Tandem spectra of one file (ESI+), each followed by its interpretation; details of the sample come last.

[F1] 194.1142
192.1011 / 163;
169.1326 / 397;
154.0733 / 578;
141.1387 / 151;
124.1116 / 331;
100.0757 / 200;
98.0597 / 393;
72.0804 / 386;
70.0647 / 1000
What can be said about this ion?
Low-mass fragments fit 124.1116 C8H14N+, 100.0757 C5H10NO+, 72.0804 C4H10N+, 70.0647 C4H8N+. Commonly read as 70.0647 (proline immonium), though other structures fit. No formula scored well. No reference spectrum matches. RT 97 s.

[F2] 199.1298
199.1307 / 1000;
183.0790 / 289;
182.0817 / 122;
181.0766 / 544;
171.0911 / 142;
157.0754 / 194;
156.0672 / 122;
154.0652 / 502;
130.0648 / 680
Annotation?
No formula scored well. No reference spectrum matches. RT 240 s.

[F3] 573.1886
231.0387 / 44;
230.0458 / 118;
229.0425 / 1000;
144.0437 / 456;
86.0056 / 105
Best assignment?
Candidate ion formulas, none certain: C28H33N2O9S+ (score 0.16, explains 100%). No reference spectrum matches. RT 478 s.

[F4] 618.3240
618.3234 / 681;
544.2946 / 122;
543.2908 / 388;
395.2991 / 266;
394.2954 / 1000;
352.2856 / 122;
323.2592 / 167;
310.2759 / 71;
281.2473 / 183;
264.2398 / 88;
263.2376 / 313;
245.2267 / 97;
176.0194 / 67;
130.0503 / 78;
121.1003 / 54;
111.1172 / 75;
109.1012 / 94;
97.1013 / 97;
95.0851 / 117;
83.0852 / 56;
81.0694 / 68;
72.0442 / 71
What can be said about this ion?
Losses from the precursor: C2H5NO2 to 543.2908. Low-mass fragments fit 130.0503 C5H8NO3+, 121.1003 C9H13+, 111.1172 C8H15+, 109.1012 C8H13+, 97.1013 C7H13+, 95.0851 C7H11+, 83.0852 C6H11+, 81.0694 C6H9+, 72.0442 C3H6NO+. No formula scored well. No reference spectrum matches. RT 737 s.

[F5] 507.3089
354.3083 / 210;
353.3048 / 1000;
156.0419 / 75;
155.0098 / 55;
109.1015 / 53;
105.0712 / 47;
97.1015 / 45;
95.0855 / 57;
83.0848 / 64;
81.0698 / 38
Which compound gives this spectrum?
Best ion formula, uncertain: C25H48O8P+. Another ion of the same compound would help confirm this. Estimated probability 0.55. RT 750 s.
Peaks:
- 83.0848 C6H11+
- 95.0855 C7H11+
- 97.1015 C7H13+
- 109.1015 C8H13+
- 155.0098 C3H8O5P+
- 353.3048 C22H41O3+ loss of C3H7O5P

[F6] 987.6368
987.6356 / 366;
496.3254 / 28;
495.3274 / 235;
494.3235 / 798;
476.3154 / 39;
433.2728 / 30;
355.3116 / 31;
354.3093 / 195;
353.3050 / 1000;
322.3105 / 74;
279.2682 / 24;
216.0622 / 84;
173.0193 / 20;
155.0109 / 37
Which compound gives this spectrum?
Best ion formula, uncertain: C48H97N2O14P2+. Class: Glycerophospholipids. Estimated probability 0.83. RT 754 s.
Peaks:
- 216.0622 C5H15NO6P+
- 322.3105 C21H40NO+
- 353.3050 C22H41O3+
- 987.6356 C48H97N2O14P2+ (precursor)

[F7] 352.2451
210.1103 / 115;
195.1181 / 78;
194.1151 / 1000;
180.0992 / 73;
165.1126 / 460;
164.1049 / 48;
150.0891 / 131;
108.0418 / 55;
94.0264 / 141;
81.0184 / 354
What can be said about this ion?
Likely formula C18H35NO4 ([M+Na]+, ion C18H35NNaO4+). Estimated probability 0.76. RT 802 s.
Peaks:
- 81.0184 CH5O4+
- 94.0264 C3H5NNaO+
- 108.0418 C4H7NNaO+
- 150.0891 C7H13NNaO+
- 164.1049 C8H15NNaO+ loss of C10H20O3
- 165.1126 C7H17O4+ loss of C11H18NNa
- 180.0992 C8H15NNaO2+ loss of C10H20O2
- 194.1151 C9H17NNaO2+ loss of C9H18O2
- 210.1103 C9H17NNaO3+ loss of C9H18O
Chance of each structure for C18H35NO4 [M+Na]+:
- CCCCCCCCC1OOC(CCCCCCCC(N)=O)O1 (in silico): 19%
- other: 81%

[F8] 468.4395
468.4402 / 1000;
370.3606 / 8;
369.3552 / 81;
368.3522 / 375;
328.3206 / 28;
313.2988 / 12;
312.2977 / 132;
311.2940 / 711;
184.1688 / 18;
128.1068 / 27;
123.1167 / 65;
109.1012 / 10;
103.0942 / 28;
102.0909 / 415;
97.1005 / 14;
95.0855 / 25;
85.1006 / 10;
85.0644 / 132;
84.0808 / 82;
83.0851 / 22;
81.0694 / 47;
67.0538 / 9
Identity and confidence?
Tentatively CCCCCCCCCCCCCCCCCC(=O)OCCN1C(C)(C)CC(O)CC1(C)C or a related isomer (C29H57NO3, [M+H]+). Class: Fatty Acyls. Estimated probability 0.59. RT 955 s.
Peaks:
- 81.0694 C6H9+
- 84.0808 C5H10N+
- 85.0644 C5H9O+
- 102.0909 C5H12NO+
- 123.1167 C9H15+
- 311.2940 C20H39O2+ loss of C9H19NO
- 368.3522 C23H46NO2+ loss of C6H12O
- 468.4402 C29H58NO3+ (precursor)
Chance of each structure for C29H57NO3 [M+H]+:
- CCCCCCCCCCCCCCCCCC(=O)OCCN1C(C)(C)CC(O)CC1(C)C: 59%
- other: 41%

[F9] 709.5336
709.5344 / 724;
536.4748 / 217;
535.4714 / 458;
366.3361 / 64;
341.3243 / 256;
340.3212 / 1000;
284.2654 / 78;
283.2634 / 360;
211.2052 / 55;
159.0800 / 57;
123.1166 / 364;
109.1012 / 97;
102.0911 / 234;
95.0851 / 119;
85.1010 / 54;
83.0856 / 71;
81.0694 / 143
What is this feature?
Low-mass fragments fit 123.1166 C9H15+, 109.1012 C8H13+, 102.0911 C5H12NO+, 95.0851 C7H11+, 85.1010 C6H13+, 83.0856 C6H11+, 81.0694 C6H9+. No formula scored well. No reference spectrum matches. RT 1131 s.

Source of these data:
Organism: Burkholderia cenocepacia
Mass spectrometer: impact II
Run details: strain: J2315; medium: M9 minimal medium; method: positive mode, impact II; extract: ethyl acetate
Dataset: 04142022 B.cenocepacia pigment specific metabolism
